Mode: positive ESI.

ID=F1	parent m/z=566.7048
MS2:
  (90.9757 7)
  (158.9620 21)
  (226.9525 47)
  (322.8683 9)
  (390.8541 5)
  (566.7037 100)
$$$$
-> Likely inorganic or metal-containing ion. Elutes at 8.9 min.

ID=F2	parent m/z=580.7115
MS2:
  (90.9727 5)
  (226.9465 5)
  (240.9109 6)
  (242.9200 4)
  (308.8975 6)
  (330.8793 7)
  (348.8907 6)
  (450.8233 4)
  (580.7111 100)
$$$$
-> Likely inorganic or metal-containing ion. Elutes at 9.6 min.

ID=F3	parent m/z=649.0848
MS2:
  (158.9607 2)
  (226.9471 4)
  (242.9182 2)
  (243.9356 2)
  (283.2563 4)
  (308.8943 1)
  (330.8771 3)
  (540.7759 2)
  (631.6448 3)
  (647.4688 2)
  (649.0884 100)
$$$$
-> Likely inorganic or metal-containing ion. Elutes at 9.9 min.

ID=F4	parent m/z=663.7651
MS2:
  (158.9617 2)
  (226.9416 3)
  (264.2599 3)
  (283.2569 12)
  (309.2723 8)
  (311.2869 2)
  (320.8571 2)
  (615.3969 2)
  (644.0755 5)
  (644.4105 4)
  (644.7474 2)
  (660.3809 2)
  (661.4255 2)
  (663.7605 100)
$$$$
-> Likely inorganic or metal-containing ion. A better scan would help confirm this. Elutes at 9.8 min.

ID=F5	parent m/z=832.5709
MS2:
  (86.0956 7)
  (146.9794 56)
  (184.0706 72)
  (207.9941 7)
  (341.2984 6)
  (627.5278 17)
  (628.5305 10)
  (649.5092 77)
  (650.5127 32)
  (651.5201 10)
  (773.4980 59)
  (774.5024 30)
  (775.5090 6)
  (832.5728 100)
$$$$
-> Mass differences fit C3H9N to 773.4980. No confident formula. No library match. Elutes at 9.3 min.

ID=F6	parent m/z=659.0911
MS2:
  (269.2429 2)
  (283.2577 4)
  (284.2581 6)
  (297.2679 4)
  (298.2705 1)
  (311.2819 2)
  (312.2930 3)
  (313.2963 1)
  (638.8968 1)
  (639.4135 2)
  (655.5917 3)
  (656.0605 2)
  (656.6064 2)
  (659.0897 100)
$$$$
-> Likely inorganic or metal-containing ion. A better scan would help confirm this. Elutes at 9.6 min.

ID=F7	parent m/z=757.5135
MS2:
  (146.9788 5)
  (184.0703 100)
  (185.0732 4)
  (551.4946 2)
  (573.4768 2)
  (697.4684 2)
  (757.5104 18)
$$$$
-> Ion formula probably C40H74N2O9P+. A better scan would help confirm this. Elutes at 9.3 min.

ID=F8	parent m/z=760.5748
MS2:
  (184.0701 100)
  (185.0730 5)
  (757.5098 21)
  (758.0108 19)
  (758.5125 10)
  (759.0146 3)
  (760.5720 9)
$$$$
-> Ion formula probably C42H81NO8P+. What was isolated is the M+2 isotope of that ion. Elutes at 9.4 min.

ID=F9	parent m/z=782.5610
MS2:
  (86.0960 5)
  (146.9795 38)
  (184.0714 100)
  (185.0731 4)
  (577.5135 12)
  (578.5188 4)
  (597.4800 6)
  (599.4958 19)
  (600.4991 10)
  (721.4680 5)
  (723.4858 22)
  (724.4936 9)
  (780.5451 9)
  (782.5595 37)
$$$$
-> Mass differences fit C3H9N to 723.4858. No confident formula. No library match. Elutes at 9.1 min.

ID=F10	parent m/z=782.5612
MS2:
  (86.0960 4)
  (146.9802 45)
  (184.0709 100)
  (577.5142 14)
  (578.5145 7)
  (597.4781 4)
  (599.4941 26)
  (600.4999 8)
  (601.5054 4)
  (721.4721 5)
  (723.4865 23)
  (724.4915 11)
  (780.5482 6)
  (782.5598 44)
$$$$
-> Ion formula probably C42H82NNaO8P+. Elutes at 9.1 min.
Peaks:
- 782.5598: C42H82NNaO8P+ (precursor)
- 578.5145: C36H68NO4+
- 577.5142: C35H70NaO4+
- 86.0960: C5H12N+

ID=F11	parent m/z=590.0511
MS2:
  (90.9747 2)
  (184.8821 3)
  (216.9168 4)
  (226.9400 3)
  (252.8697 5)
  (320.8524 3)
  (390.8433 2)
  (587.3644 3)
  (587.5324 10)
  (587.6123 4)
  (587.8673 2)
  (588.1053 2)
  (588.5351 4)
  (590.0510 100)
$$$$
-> Likely inorganic or metal-containing ion. A better scan would help confirm this. Elutes at 10.2 min.

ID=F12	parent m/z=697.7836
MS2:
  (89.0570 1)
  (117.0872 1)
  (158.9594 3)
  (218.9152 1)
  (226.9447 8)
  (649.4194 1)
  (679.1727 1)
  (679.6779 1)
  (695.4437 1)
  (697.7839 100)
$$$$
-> Likely inorganic or metal-containing ion. A better scan would help confirm this. Elutes at 10.0 min.

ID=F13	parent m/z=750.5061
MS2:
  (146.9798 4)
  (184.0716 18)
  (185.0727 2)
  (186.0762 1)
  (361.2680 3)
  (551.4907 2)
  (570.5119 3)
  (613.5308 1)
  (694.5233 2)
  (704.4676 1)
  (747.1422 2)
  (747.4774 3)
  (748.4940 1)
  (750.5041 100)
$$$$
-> Ion formula probably C42H73NO8P+. A better scan would help confirm this. Elutes at 9.1 min.

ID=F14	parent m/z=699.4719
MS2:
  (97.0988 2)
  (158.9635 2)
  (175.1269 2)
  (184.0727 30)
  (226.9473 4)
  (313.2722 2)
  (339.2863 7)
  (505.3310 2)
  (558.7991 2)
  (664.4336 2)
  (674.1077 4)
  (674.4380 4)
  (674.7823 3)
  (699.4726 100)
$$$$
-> Ion formula probably C37H68N2O8P+. Elutes at 8.9 min.
Peaks:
- 699.4726: C37H68N2O8P+ (precursor)
- 664.4336: C37H63NO7P+ (H2O + NH3 lost)
- 313.2722: C19H37O3+
- 184.0727: C5H15NO4P+

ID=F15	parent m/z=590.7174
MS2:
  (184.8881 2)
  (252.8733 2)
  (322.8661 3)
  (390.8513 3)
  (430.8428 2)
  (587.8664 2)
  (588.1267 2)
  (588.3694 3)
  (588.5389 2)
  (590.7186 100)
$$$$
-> Likely inorganic or metal-containing ion. Elutes at 9.3 min.

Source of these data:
Species: Mus musculus
Mass spectrometer: impact
Preparation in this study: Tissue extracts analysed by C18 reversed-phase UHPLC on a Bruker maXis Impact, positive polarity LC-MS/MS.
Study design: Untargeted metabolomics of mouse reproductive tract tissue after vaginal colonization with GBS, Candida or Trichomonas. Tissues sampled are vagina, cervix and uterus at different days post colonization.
Material: vagina
Treatment: Candida colonization
Method: C18 RP-UHPLC positive maXis Impact
Tags: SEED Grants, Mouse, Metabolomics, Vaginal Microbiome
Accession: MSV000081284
